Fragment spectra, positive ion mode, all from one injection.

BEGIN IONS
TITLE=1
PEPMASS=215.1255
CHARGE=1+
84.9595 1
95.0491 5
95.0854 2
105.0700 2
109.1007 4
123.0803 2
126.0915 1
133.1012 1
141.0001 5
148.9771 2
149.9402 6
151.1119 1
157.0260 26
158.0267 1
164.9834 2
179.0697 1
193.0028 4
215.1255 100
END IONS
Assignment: By mass alone: 109.1007 C8H13+. No confident formula. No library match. Retention 67 s.

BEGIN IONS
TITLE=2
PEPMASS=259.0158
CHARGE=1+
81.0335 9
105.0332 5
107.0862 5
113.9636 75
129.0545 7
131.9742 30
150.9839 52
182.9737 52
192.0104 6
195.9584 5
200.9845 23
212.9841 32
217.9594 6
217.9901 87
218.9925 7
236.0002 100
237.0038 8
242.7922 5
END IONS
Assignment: Reads as inorganic or metal-containing ion. Retention 81 s.

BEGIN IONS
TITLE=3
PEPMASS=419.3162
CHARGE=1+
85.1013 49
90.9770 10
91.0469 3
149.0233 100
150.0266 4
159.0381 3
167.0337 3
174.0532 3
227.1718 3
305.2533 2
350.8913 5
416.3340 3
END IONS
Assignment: [M+H]+ of C26H42O4; a weak lead is Diisononyl phthalate, CC(C)CCCCCCOC(=O)c1ccccc1C(=O)OCCCCCCC(C)C or something close to it. Likely class: Benzene and substituted derivatives. Retention 73 s.
Possible structures for C26H42O4 [M+H]+ (probability): Diisononyl phthalate, CC(C)CCCCCCOC(=O)c1ccccc1C(=O)OCCCCCCC(C)C (63%) | Bis(3,5,5-trimethylhexyl) phthalate, CC(CCOC(=O)c1ccccc1C(=O)OCCC(C)CC(C)(C)C)CC(C)(C)C (4%) | something else (33%)
Peak formulas, by exact mass: 149.0233 C8H5O3+ | 85.1013 C6H13+

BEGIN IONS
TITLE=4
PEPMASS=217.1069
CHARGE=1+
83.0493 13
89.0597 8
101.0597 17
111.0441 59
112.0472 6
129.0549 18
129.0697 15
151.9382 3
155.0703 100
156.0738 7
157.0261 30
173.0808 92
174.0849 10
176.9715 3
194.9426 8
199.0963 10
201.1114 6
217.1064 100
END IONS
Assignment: [M+H]+ of C10H16O5; a weak lead is Lactone G (AA-DEG), O=C1CCCCC(=O)OCCOCCO1 or something close to it. Retention 78 s.
Possible structures for C10H16O5 [M+H]+ (probability): Lactone G (AA-DEG), O=C1CCCCC(=O)OCCOCCO1 (30%) | something else (70%)
Peak formulas, by exact mass: 217.1064 C10H17O5+ (precursor) | 199.0963 C10H15O4+ (H2O lost) | 173.0808 C8H13O4+ (C2H4O lost) | 155.0703 C8H11O3+ (C2H6O2 lost) | 129.0549 C6H9O3+ (C4H8O2 lost) | 111.0441 C6H7O2+ | 101.0597 C5H9O2+ | 89.0597 C4H9O2+ | 83.0493 C5H7O+

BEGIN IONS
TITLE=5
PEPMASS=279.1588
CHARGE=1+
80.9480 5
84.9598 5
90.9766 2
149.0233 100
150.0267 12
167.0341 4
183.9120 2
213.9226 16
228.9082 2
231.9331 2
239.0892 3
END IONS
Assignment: Ion C16H23O4+, likely [M+H]+ of C16H22O4; structure open. Likely class: Benzene and substituted derivatives. This scan alone may not settle the call. Retention 63 s.
Possible structures for C16H22O4 [M+H]+ (probability): Dibutyl phthalate, CCCCOC(=O)c1ccccc1C(=O)OCCCC (14%) | Diisobutyl phthalate, CC(C)COC(=O)c1ccccc1C(=O)OCC(C)C (7%) | Octyl hydrogen phthalate, CCCCCCCCOC(=O)c1ccccc1C(=O)O (6%) | di-sec-butyl phthalate, CCC(C)OC(=O)c1ccccc1C(=O)OC(C)CC (3%) | MEHP, CCCCC(CC)COC(=O)c1ccccc1C(=O)O (3%) | something else (67%)
Peak formulas, by exact mass: 167.0341 C8H7O4+ | 149.0233 C8H5O3+

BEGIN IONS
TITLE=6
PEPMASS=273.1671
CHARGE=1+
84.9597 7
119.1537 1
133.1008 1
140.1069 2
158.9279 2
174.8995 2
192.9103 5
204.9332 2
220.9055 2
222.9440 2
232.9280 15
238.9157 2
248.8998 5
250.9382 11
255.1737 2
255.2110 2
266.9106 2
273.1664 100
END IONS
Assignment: Reads as inorganic or metal-containing ion. Retention 76 s.

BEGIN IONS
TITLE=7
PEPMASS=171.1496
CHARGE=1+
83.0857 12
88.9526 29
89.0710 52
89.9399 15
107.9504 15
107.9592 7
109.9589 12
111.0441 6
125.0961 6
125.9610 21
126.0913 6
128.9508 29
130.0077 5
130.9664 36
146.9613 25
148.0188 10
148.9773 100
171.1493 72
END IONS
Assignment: The ion is C9H19N2O+. This scan alone may not settle the call. Much of the strong signal is not assigned to this ion. Retention 85 s.

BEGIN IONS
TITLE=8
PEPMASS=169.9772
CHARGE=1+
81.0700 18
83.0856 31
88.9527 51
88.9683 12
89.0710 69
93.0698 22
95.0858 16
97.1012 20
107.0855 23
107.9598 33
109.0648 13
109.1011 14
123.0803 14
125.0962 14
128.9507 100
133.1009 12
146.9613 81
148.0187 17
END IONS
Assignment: Reads as metal adduct ion. Retention 80 s.

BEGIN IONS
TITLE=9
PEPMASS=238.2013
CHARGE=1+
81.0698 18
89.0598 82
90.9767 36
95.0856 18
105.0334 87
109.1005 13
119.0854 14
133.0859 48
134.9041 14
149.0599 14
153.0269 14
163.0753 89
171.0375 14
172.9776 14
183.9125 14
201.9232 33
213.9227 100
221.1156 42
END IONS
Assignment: Ion formula probably C11H28NO4+. Much of the strong signal is not assigned to this ion. Retention 64 s.

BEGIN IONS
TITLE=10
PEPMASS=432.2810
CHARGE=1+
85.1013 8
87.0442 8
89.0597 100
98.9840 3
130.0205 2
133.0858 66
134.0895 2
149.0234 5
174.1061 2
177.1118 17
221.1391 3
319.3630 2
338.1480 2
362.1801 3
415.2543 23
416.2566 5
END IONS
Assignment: Likely Nonaethylene glycol, OCCOCCOCCOCCOCCOCCOCCOCCOCCO (C18H38O10, [M+NH4]+). Likely class: Organooxygen compounds. Retention 66 s.
Possible structures for C18H38O10 [M+NH4]+ (probability): Nonaethylene glycol, OCCOCCOCCOCCOCCOCCOCCOCCOCCO (87%) | something else (13%)
Peak formulas, by exact mass: 415.2543 C18H39O10+ (NH3 lost) | 177.1118 C8H17O4+ from *CCOCCOCCOCCO | 149.0234 C8H5O3+ | 133.0858 C6H13O3+ from *CCOCCOCCO | 89.0597 C4H9O2+ from *CCOCCO | 87.0442 C4H7O2+ | 85.1013 C6H13+

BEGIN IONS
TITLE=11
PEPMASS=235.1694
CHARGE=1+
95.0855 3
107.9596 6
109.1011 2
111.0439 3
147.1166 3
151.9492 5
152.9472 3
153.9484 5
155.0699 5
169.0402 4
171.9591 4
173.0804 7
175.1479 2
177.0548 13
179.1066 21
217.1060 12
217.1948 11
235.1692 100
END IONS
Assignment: Ion C15H23O2+, likely [M+H]+ of C15H22O2; structure open. Retention 88 s.

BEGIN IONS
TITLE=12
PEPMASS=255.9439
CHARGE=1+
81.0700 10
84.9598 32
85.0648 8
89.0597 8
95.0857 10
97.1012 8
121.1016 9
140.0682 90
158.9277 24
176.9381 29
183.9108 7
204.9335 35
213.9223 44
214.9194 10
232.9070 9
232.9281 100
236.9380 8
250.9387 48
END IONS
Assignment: Reads as inorganic or metal-containing ion. Retention 68 s.

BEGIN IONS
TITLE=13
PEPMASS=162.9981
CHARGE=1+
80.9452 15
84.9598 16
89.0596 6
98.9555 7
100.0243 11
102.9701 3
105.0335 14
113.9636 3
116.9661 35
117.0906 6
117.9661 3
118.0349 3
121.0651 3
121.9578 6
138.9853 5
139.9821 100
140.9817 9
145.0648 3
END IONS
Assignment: Reads as inorganic or metal-containing ion. Retention 66 s.

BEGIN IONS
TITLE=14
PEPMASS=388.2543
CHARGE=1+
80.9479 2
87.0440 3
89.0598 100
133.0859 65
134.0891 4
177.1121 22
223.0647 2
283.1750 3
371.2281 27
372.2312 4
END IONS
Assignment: Likely Octaethylene glycol, OCCOCCOCCOCCOCCOCCOCCOCCO (C16H34O9, [M+NH4]+). Likely class: Organooxygen compounds. Retention 64 s.
Possible structures for C16H34O9 [M+NH4]+ (probability): Octaethylene glycol, OCCOCCOCCOCCOCCOCCOCCOCCO (71%) | something else (29%)
Peak formulas, by exact mass: 371.2281 C16H35O9+ (NH3 lost) | 177.1121 C8H17O4+ from *CCOCCOCCOCCO | 133.0859 C6H13O3+ from *CCOCCOCCO | 89.0598 C4H9O2+ from *CCOCCO

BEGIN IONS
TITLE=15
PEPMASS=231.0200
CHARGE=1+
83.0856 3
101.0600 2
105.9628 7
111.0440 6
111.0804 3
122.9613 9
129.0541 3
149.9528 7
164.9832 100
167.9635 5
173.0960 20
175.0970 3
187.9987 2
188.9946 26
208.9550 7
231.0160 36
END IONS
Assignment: Reads as inorganic or metal-containing ion. Retention 69 s.

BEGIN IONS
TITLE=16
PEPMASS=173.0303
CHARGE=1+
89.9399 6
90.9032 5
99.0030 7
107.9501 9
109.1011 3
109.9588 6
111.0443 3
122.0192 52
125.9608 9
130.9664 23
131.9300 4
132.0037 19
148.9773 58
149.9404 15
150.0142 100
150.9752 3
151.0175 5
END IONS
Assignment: Reads as inorganic or metal-containing ion. Retention 83 s.

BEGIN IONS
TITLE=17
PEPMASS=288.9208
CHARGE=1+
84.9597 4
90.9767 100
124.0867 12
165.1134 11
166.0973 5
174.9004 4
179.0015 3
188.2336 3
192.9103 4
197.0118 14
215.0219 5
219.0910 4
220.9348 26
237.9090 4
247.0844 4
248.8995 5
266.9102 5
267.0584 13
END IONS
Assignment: Reads as inorganic or metal-containing ion. Retention 81 s.

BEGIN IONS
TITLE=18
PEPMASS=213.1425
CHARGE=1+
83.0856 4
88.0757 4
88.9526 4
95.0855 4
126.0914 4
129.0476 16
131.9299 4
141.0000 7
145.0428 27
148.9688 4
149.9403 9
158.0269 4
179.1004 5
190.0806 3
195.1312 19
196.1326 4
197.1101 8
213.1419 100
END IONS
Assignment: Neutral losses: H2O to 195.1312. By mass alone: 95.0855 C7H11+, 83.0856 C6H11+. No confident formula. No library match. Retention 82 s.

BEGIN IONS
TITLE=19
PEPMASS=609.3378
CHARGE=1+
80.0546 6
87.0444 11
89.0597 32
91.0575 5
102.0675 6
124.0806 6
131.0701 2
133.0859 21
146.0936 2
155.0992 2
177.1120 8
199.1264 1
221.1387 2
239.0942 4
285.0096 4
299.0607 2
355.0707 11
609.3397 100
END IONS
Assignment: Likely Cc1cc(CCC(=O)OCCOCCOCCOC(=O)CCc2cc(C)c(O)c(C(C)(C)C)c2)cc(C(C)(C)C)c1O or a close isomer (C34H50O8, [M+Na]+). Another ion of the same compound would help confirm this. Retention 74 s.
Peak formulas, by exact mass: 609.3397 C34H50NaO8+ (precursor) | 131.0701 C6H11O3+ | 87.0444 C4H7O2+

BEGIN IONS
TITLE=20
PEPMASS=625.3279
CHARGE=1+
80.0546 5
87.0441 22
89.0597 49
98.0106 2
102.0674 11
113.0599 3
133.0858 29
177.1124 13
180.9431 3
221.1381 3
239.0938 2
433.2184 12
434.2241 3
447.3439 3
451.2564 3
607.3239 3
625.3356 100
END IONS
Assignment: By mass alone: 89.0597 C4H9O2+, 87.0441 C4H7O2+. No confident formula. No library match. Retention 72 s.

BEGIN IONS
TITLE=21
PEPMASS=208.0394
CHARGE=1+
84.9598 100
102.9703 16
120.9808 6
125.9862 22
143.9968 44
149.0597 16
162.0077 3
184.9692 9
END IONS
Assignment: Reads as inorganic or metal-containing ion. Retention 68 s.

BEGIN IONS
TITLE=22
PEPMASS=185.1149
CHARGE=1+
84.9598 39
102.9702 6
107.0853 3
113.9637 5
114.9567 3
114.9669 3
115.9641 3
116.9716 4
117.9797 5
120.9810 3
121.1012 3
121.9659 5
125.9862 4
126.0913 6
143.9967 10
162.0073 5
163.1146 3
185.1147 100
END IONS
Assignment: Reads as inorganic or metal-containing ion. This scan alone may not settle the call. Retention 81 s.

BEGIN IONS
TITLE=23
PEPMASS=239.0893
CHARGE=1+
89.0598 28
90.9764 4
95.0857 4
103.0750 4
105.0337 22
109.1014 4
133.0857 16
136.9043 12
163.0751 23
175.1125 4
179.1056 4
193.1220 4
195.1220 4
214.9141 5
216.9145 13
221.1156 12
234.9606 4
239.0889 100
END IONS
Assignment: [M+Na]+ of C10H16O5; best candidate, uncertain: Lactone G (AA-DEG), O=C1CCCCC(=O)OCCOCCO1. Another ion of the same compound would help confirm this. Retention 67 s.
Peak formulas, by exact mass: 239.0889 C10H16NaO5+ (precursor) | 163.0751 C10H11O2+ (H5NaO3 lost) | 133.0857 C6H13O3+ | 109.1014 C8H13+ | 105.0337 C7H5O+ | 103.0750 C5H11O2+ | 95.0857 C7H11+ | 89.0598 C4H9O2+

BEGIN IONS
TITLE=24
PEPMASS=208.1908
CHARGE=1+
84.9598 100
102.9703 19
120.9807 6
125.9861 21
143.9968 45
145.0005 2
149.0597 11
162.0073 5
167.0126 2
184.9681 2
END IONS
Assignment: Ion formula probably C10H26NO3+. The call may need more than this one scan. Much of the strong signal is not assigned to this ion. Retention 81 s.

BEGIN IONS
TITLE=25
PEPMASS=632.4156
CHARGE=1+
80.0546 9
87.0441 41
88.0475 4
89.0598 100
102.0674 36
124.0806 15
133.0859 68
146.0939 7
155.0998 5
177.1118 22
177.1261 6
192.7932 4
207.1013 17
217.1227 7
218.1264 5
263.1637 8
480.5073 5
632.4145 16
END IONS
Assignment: By mass alone: 89.0598 C4H9O2+, 87.0441 C4H7O2+. Formula candidates: C36H58NO8+, score 0.26. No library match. Retention 80 s.

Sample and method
Instrument: Q Exactive
Study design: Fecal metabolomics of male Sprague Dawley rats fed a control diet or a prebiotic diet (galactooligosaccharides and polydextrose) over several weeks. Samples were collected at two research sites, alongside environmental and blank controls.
Run type: blank
Project: ONR RatStudy
